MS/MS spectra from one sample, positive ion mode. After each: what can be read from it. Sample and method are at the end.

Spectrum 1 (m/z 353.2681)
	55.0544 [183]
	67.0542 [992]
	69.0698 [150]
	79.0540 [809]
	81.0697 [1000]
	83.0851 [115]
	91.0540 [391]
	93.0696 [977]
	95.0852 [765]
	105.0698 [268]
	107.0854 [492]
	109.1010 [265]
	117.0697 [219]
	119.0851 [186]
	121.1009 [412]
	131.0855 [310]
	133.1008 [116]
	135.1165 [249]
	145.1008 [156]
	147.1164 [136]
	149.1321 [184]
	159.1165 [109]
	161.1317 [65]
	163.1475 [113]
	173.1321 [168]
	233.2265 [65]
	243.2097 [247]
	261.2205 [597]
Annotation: Likely the lipid MG 18:3 (C21H36O4, [M+H]+). Energy setting: 27.5.
Peak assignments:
261.2205 C18H29O+
243.2097 C18H27+
233.2265 C17H29+
173.1321 C13H17+
163.1475 C12H19+
161.1317 C12H17+
159.1165 C12H15+
149.1321 C11H17+
147.1164 C11H15+
145.1008 C11H13+
135.1165 C10H15+
133.1008 C10H13+
131.0855 C10H11+
121.1009 C9H13+
119.0851 C9H11+
117.0697 C9H9+
109.1010 C8H13+
107.0854 C8H11+
105.0698 C8H9+
95.0852 C7H11+
93.0696 C7H9+
91.0540 C7H7+
83.0851 C6H11+
81.0697 C6H9+
79.0540 C6H7+
69.0698 C5H9+
67.0542 C5H7+
55.0544 C4H7+

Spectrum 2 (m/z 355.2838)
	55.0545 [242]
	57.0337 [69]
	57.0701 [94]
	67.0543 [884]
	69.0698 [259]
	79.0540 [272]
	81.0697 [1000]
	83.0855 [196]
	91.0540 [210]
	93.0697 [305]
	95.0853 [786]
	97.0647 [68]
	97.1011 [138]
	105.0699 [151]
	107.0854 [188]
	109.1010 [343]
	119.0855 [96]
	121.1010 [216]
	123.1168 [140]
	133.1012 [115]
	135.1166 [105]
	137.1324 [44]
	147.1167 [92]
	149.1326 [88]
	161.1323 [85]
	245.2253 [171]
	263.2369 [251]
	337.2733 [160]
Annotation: Likely formula C21H38O4 ([M+H]+, ion C21H39O4+). Energy setting: 27.5.
Peak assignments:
337.2733 C21H37O3+
263.2369 C18H31O+
245.2253 C18H29+
161.1323 C12H17+
149.1326 C11H17+
147.1167 C11H15+
137.1324 C10H17+
135.1166 C10H15+
133.1012 C10H13+
123.1168 C9H15+
121.1010 C9H13+
119.0855 C9H11+
109.1010 C8H13+
107.0854 C8H11+
105.0699 C8H9+
97.1011 C7H13+
97.0647 C6H9O+
95.0853 C7H11+
93.0697 C7H9+
91.0540 C7H7+
83.0855 C6H11+
81.0697 C6H9+
79.0540 C6H7+
69.0698 C5H9+
67.0543 C5H7+
57.0701 C4H9+
57.0337 C3H5O+
55.0545 C4H7+

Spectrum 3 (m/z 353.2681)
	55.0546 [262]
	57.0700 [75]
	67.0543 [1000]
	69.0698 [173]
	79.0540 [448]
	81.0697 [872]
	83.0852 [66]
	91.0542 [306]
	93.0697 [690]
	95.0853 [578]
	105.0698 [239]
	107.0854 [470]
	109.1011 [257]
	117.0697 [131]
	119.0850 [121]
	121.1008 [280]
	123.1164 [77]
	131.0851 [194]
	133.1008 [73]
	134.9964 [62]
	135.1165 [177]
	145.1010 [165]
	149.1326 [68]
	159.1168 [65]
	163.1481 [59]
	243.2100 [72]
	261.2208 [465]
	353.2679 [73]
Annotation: Tentatively the lipid MG 18:3 (C21H36O4, [M+H]+). Energy setting: 27.5.
Peak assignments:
353.2679 precursor
261.2208 C18H29O+
243.2100 C18H27+
163.1481 C12H19+
159.1168 C12H15+
149.1326 C11H17+
145.1010 C11H13+
135.1165 C10H15+
133.1008 C10H13+
131.0851 C10H11+
123.1164 C9H15+
121.1008 C9H13+
119.0850 C9H11+
117.0697 C9H9+
109.1011 C8H13+
107.0854 C8H11+
105.0698 C8H9+
95.0853 C7H11+
93.0697 C7H9+
91.0542 C7H7+
83.0852 C6H11+
81.0697 C6H9+
79.0540 C6H7+
69.0698 C5H9+
67.0543 C5H7+
57.0700 C4H9+
55.0546 C4H7+

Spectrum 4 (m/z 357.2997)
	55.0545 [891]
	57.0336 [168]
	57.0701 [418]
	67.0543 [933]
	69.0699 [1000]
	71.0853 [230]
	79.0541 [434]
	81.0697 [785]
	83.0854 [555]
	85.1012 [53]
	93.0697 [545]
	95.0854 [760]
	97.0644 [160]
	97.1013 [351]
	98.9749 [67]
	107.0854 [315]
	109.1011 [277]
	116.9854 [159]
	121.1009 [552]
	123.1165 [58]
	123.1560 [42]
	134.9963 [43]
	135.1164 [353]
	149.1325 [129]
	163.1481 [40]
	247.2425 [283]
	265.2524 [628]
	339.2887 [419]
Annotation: Tentatively the lipid MG 18:1 (C21H40O4, [M+H]+). Energy setting: 27.5.
Peak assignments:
339.2887 C21H39O3+
265.2524 C18H33O+
247.2425 C18H31+
163.1481 C12H19+
149.1325 C11H17+
135.1164 C10H15+
123.1165 C9H15+
121.1009 C9H13+
109.1011 C8H13+
107.0854 C8H11+
97.1013 C7H13+
97.0644 C6H9O+
95.0854 C7H11+
93.0697 C7H9+
85.1012 C6H13+
83.0854 C6H11+
81.0697 C6H9+
79.0541 C6H7+
71.0853 C5H11+
69.0699 C5H9+
67.0543 C5H7+
57.0701 C4H9+
57.0336 C3H5O+
55.0545 C4H7+

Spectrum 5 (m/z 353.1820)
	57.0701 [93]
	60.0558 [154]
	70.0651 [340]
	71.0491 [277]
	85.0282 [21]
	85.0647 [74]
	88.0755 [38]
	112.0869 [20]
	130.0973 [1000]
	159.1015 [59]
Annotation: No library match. Candidate ion formulas, none certain: C16H25N4O5+ 0.85. The first would be C16H24N4O5 as [M+H]+. Assuming C16H25N4O5+: fragments: 159.1015 C8H15O3+, 130.0973 C5H12N3O+, 85.0647 C5H9O+, 71.0491 C4H7O+, 70.0651 C4H8N+, 57.0701 C4H9+. Energy setting: 27.5.

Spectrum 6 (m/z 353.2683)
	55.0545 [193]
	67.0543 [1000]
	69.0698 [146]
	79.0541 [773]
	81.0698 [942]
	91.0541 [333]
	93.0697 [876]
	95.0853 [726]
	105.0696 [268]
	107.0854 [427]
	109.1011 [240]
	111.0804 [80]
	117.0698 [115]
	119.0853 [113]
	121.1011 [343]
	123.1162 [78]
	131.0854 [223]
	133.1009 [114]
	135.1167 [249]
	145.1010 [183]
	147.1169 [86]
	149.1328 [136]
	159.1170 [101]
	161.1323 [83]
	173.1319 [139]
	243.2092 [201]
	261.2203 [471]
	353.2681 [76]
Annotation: Likely the lipid MG 18:3 (C21H36O4, [M+H]+). Energy setting: 27.5.
Peak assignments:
353.2681 precursor
261.2203 C18H29O+
173.1319 C13H17+
161.1323 C12H17+
159.1170 C12H15+
149.1328 C11H17+
147.1169 C11H15+
145.1010 C11H13+
135.1167 C10H15+
133.1009 C10H13+
131.0854 C10H11+
123.1162 C9H15+
121.1011 C9H13+
119.0853 C9H11+
117.0698 C9H9+
111.0804 C7H11O+
109.1011 C8H13+
107.0854 C8H11+
105.0696 C8H9+
95.0853 C7H11+
93.0697 C7H9+
91.0541 C7H7+
81.0698 C6H9+
79.0541 C6H7+
69.0698 C5H9+
67.0543 C5H7+
55.0545 C4H7+

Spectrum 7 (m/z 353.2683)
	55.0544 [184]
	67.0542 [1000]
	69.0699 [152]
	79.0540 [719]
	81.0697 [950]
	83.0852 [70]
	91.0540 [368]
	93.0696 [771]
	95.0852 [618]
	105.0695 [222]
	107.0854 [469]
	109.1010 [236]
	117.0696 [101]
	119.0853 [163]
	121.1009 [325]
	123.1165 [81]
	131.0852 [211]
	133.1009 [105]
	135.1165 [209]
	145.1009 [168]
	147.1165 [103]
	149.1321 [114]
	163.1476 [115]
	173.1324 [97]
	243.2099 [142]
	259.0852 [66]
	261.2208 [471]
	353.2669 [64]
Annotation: Likely the lipid MG 18:3 (C21H36O4, [M+H]+). Energy setting: 27.5.
Peak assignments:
353.2669 precursor
261.2208 C18H29O+
243.2099 C18H27+
173.1324 C13H17+
163.1476 C12H19+
149.1321 C11H17+
147.1165 C11H15+
145.1009 C11H13+
135.1165 C10H15+
133.1009 C10H13+
131.0852 C10H11+
123.1165 C9H15+
121.1009 C9H13+
119.0853 C9H11+
117.0696 C9H9+
109.1010 C8H13+
107.0854 C8H11+
105.0695 C8H9+
95.0852 C7H11+
93.0696 C7H9+
91.0540 C7H7+
83.0852 C6H11+
81.0697 C6H9+
79.0540 C6H7+
69.0699 C5H9+
67.0542 C5H7+
55.0544 C4H7+

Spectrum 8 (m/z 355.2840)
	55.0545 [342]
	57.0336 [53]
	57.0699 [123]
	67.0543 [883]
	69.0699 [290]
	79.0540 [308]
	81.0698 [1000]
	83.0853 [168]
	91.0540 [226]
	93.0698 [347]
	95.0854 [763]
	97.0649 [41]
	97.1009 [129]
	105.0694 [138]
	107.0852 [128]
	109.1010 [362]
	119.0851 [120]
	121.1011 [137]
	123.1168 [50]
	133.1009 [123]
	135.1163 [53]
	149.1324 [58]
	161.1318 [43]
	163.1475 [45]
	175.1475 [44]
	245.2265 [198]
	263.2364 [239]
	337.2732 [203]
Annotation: Likely formula C21H38O4 ([M+H]+, ion C21H39O4+). Energy setting: 27.5.
Peak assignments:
337.2732 C21H37O3+
263.2364 C18H31O+
245.2265 C18H29+
175.1475 C13H19+
163.1475 C12H19+
161.1318 C12H17+
149.1324 C11H17+
135.1163 C10H15+
133.1009 C10H13+
123.1168 C9H15+
121.1011 C9H13+
119.0851 C9H11+
109.1010 C8H13+
107.0852 C8H11+
105.0694 C8H9+
97.1009 C7H13+
97.0649 C6H9O+
95.0854 C7H11+
93.0698 C7H9+
91.0540 C7H7+
83.0853 C6H11+
81.0698 C6H9+
79.0540 C6H7+
69.0699 C5H9+
67.0543 C5H7+
57.0699 C4H9+
57.0336 C3H5O+
55.0545 C4H7+

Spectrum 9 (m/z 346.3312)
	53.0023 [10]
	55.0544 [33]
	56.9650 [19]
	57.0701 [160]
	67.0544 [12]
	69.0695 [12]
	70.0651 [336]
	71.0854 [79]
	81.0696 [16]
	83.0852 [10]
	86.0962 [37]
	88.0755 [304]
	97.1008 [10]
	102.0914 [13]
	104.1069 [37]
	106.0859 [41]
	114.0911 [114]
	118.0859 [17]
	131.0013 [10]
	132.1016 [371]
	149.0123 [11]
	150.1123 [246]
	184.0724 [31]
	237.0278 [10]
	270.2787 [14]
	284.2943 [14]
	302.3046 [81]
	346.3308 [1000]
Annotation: [M]+ of C20H44NO3; a weak lead is tris(2-hydroxyethyl)-tetradecylazanium, CCCCCCCCCCCCCC[N+](CCO)(CCO)CCO or something close to it. Likely class: Organonitrogen compounds. Energy setting: 27.5.
Peak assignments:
346.3308 precursor
302.3046 C18H40NO2+
150.1123 C6H16NO3+
132.1016 C6H14NO2+
118.0859 C5H12NO2+
114.0911 C6H12NO+
106.0859 C4H12NO2+
104.1069 C5H14NO+
88.0755 C4H10NO+
86.0962 C5H12N+
81.0696 C6H9+
71.0854 C5H11+
70.0651 C4H8N+
57.0701 C4H9+
55.0544 C4H7+
Possible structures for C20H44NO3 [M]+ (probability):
53% tris(2-hydroxyethyl)-tetradecylazanium, CCCCCCCCCCCCCC[N+](CCO)(CCO)CCO
47% something else

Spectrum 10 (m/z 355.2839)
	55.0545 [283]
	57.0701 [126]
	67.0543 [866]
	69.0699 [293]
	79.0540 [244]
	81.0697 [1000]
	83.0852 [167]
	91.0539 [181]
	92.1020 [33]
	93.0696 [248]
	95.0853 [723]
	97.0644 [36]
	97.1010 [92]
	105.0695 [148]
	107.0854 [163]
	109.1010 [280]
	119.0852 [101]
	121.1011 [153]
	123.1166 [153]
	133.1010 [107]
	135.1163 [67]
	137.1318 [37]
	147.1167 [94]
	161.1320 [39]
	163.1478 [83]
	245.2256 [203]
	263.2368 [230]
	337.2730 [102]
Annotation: Likely formula C21H38O4 ([M+H]+, ion C21H39O4+). Energy setting: 27.5.
Peak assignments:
337.2730 C21H37O3+
263.2368 C18H31O+
245.2256 C18H29+
163.1478 C12H19+
147.1167 C11H15+
135.1163 C10H15+
133.1010 C10H13+
123.1166 C9H15+
121.1011 C9H13+
119.0852 C9H11+
109.1010 C8H13+
107.0854 C8H11+
105.0695 C8H9+
97.1010 C7H13+
95.0853 C7H11+
93.0696 C7H9+
91.0539 C7H7+
83.0852 C6H11+
81.0697 C6H9+
79.0540 C6H7+
69.0699 C5H9+
67.0543 C5H7+
57.0701 C4H9+
55.0545 C4H7+

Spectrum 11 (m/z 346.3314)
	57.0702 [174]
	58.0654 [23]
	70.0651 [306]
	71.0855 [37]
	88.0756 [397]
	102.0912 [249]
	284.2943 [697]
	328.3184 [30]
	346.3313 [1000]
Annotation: [M+H]+ of C20H43NO3; a weak lead is 2-[2-(2-hydroxyethoxy)ethyl-tetradecylamino]ethanol, CCCCCCCCCCCCCCN(CCO)CCOCCO or something close to it. Energy setting: 27.5.
Peak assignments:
346.3313 precursor
284.2943 C18H38NO+
102.0912 C5H12NO+
88.0756 C4H10NO+
71.0855 C5H11+
70.0651 C4H8N+
57.0702 C4H9+
Possible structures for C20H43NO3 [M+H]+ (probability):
54% 2-[2-(2-hydroxyethoxy)ethyl-tetradecylamino]ethanol, CCCCCCCCCCCCCCN(CCO)CCOCCO
46% something else

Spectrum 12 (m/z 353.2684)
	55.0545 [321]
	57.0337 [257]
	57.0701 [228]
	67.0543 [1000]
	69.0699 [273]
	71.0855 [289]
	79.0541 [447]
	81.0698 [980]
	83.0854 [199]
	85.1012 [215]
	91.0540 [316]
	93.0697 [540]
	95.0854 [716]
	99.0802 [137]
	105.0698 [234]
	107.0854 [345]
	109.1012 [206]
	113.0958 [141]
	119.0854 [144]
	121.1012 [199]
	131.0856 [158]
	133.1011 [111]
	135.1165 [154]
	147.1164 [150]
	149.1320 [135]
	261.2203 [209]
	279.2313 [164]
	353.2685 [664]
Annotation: Tentatively the lipid MG 18:3 (C21H36O4, [M+H]+). Energy setting: 27.5.
Peak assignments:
353.2685 precursor
279.2313 C18H31O2+
261.2203 C18H29O+
149.1320 C11H17+
147.1164 C11H15+
135.1165 C10H15+
133.1011 C10H13+
131.0856 C10H11+
121.1012 C9H13+
119.0854 C9H11+
113.0958 C7H13O+
109.1012 C8H13+
107.0854 C8H11+
105.0698 C8H9+
99.0802 C6H11O+
95.0854 C7H11+
93.0697 C7H9+
91.0540 C7H7+
85.1012 C6H13+
83.0854 C6H11+
81.0698 C6H9+
79.0541 C6H7+
71.0855 C5H11+
69.0699 C5H9+
67.0543 C5H7+
57.0701 C4H9+
57.0337 C3H5O+
55.0545 C4H7+

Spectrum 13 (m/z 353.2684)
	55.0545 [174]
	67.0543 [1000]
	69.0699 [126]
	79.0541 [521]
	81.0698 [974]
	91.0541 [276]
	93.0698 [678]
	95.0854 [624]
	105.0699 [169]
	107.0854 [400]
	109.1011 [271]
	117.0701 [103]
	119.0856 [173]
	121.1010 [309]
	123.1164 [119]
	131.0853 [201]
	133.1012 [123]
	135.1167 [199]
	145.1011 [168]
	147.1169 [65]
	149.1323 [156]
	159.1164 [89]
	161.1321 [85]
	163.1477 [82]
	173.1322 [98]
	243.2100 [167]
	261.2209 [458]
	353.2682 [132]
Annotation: Tentatively the lipid MG 18:3 (C21H36O4, [M+H]+). Energy setting: 27.5.
Peak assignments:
353.2682 precursor
261.2209 C18H29O+
243.2100 C18H27+
173.1322 C13H17+
163.1477 C12H19+
161.1321 C12H17+
159.1164 C12H15+
149.1323 C11H17+
147.1169 C11H15+
145.1011 C11H13+
135.1167 C10H15+
133.1012 C10H13+
131.0853 C10H11+
123.1164 C9H15+
121.1010 C9H13+
119.0856 C9H11+
117.0701 C9H9+
109.1011 C8H13+
107.0854 C8H11+
105.0699 C8H9+
95.0854 C7H11+
93.0698 C7H9+
91.0541 C7H7+
81.0698 C6H9+
79.0541 C6H7+
69.0699 C5H9+
67.0543 C5H7+
55.0545 C4H7+

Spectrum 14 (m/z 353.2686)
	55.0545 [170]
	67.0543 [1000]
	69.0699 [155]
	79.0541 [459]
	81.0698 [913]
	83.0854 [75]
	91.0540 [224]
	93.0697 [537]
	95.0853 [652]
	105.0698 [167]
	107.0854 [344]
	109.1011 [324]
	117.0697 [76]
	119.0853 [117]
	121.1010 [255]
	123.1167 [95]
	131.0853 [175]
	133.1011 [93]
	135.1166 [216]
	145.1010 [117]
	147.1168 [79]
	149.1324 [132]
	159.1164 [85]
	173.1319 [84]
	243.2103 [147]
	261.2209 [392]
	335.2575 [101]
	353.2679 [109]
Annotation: Tentatively the lipid MG 18:3 (C21H36O4, [M+H]+). Energy setting: 27.5.
Peak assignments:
353.2679 precursor
335.2575 C21H35O3+
261.2209 C18H29O+
243.2103 C18H27+
173.1319 C13H17+
159.1164 C12H15+
149.1324 C11H17+
147.1168 C11H15+
145.1010 C11H13+
135.1166 C10H15+
133.1011 C10H13+
131.0853 C10H11+
123.1167 C9H15+
121.1010 C9H13+
119.0853 C9H11+
117.0697 C9H9+
109.1011 C8H13+
107.0854 C8H11+
105.0698 C8H9+
95.0853 C7H11+
93.0697 C7H9+
91.0540 C7H7+
83.0854 C6H11+
81.0698 C6H9+
79.0541 C6H7+
69.0699 C5H9+
67.0543 C5H7+
55.0545 C4H7+

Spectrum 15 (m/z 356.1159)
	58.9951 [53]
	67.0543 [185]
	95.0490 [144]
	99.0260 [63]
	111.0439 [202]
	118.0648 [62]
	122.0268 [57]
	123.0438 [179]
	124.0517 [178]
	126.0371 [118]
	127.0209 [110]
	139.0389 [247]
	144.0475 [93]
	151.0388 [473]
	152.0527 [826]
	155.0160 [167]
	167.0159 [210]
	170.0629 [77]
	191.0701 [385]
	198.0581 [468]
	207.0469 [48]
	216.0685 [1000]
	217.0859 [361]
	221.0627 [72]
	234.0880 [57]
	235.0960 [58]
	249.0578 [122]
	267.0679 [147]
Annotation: Likely formula C16H21NO6S ([M+H]+, ion C16H22NO6S+). Energy setting: 27.5.
Peak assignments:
267.0679 C13H15O4S+
249.0578 C13H13O3S+
235.0960 C13H15O4+
221.0627 C12H13O2S+
217.0859 C13H13O3+
216.0685 C9H14NO3S+
207.0469 C11H11O2S+
198.0581 C9H12NO2S+
191.0701 C11H11O3+
170.0629 C8H12NOS+
167.0159 C8H7O2S+
155.0160 C7H7O2S+
152.0527 C8H10NS+
151.0388 C8H7O3+
144.0475 C6H10NOS+
139.0389 C7H7O3+
127.0209 C6H7OS+
126.0371 C6H8NS+
124.0517 C7H8O2+•
123.0438 C7H7O2+
122.0268 C3H8NO2S+
118.0648 C8H8N+
111.0439 C6H7O2+
99.0260 C5H7S+
95.0490 C6H7O+
67.0543 C5H7+
58.9951 C2H3S+

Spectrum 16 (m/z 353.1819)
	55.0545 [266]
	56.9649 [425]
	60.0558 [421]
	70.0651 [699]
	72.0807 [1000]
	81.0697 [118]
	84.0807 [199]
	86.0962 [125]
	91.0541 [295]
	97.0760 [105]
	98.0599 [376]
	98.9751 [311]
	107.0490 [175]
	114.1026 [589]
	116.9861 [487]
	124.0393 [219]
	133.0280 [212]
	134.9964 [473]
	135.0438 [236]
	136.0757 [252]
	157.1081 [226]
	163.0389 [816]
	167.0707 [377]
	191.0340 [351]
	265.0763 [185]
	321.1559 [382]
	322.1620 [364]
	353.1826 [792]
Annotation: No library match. Candidate ion formulas, none certain: C16H25N4O5+ 0.12. Losses from the precursor: CH4O to 321.1559. Small ions: 157.1081 C6H13N4O+, 136.0757 C8H10NO+, 124.0393 C6H6NO2+, 114.1026 C5H12N3+, 107.0490 C7H7O+, 98.0599 C5H8NO+, 97.0760 C5H9N2+, 91.0541 C7H7+, 86.0962 C5H12N+, 84.0807 C5H10N+, 81.0697 C6H9+, 72.0807 C4H10N+, 70.0651 C4H8N+, 55.0545 C4H7+. Energy setting: 27.5.

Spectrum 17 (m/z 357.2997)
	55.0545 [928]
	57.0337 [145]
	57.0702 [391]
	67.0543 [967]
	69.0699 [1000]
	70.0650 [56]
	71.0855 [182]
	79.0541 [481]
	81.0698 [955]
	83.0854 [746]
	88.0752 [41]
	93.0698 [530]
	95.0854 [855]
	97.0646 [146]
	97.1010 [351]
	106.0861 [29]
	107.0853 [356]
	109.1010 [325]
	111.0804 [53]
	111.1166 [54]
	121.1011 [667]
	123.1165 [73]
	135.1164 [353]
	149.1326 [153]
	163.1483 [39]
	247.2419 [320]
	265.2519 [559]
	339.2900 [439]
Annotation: Tentatively the lipid MG 18:1 (C21H40O4, [M+H]+). Energy setting: 27.5.
Peak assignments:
339.2900 C21H39O3+
265.2519 C18H33O+
247.2419 C18H31+
149.1326 C11H17+
135.1164 C10H15+
123.1165 C9H15+
121.1011 C9H13+
111.1166 C8H15+
111.0804 C7H11O+
109.1010 C8H13+
107.0853 C8H11+
97.1010 C7H13+
97.0646 C6H9O+
95.0854 C7H11+
93.0698 C7H9+
83.0854 C6H11+
81.0698 C6H9+
79.0541 C6H7+
71.0855 C5H11+
69.0699 C5H9+
67.0543 C5H7+
57.0702 C4H9+
57.0337 C3H5O+
55.0545 C4H7+

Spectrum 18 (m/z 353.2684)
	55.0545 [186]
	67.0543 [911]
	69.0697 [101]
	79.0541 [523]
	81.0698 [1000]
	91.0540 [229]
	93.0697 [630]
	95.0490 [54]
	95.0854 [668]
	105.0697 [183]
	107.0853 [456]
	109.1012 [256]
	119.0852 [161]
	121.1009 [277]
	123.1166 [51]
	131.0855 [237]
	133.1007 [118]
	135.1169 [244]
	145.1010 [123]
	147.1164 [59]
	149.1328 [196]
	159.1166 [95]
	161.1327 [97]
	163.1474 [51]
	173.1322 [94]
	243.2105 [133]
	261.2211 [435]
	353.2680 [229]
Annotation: Tentatively the lipid MG 18:3 (C21H36O4, [M+H]+). Energy setting: 27.5.
Peak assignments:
353.2680 precursor
261.2211 C18H29O+
243.2105 C18H27+
173.1322 C13H17+
163.1474 C12H19+
161.1327 C12H17+
159.1166 C12H15+
149.1328 C11H17+
147.1164 C11H15+
145.1010 C11H13+
135.1169 C10H15+
133.1007 C10H13+
131.0855 C10H11+
123.1166 C9H15+
121.1009 C9H13+
119.0852 C9H11+
109.1012 C8H13+
107.0853 C8H11+
105.0697 C8H9+
95.0854 C7H11+
95.0490 C6H7O+
93.0697 C7H9+
91.0540 C7H7+
81.0698 C6H9+
79.0541 C6H7+
69.0697 C5H9+
67.0543 C5H7+
55.0545 C4H7+

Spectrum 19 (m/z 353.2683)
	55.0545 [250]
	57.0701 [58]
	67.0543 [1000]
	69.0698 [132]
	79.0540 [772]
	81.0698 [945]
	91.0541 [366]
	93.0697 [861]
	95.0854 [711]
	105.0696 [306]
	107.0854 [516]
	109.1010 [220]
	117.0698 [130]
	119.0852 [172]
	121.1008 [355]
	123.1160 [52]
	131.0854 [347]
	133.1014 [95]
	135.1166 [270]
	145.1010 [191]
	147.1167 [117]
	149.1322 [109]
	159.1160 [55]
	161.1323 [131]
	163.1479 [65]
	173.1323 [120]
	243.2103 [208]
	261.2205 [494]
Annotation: Likely the lipid MG 18:3 (C21H36O4, [M+H]+). Energy setting: 27.5.
Peak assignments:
261.2205 C18H29O+
243.2103 C18H27+
173.1323 C13H17+
163.1479 C12H19+
161.1323 C12H17+
159.1160 C12H15+
149.1322 C11H17+
147.1167 C11H15+
145.1010 C11H13+
135.1166 C10H15+
133.1014 C10H13+
131.0854 C10H11+
123.1160 C9H15+
121.1008 C9H13+
119.0852 C9H11+
117.0698 C9H9+
109.1010 C8H13+
107.0854 C8H11+
105.0696 C8H9+
95.0854 C7H11+
93.0697 C7H9+
91.0541 C7H7+
81.0698 C6H9+
79.0540 C6H7+
69.0698 C5H9+
67.0543 C5H7+
57.0701 C4H9+
55.0545 C4H7+

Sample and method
Source given for the study: Triticum aestivum
MS platform: Q Exactive
Title: Reference metabolome of Triticum aestivum, several tissues, redundant spectra removed
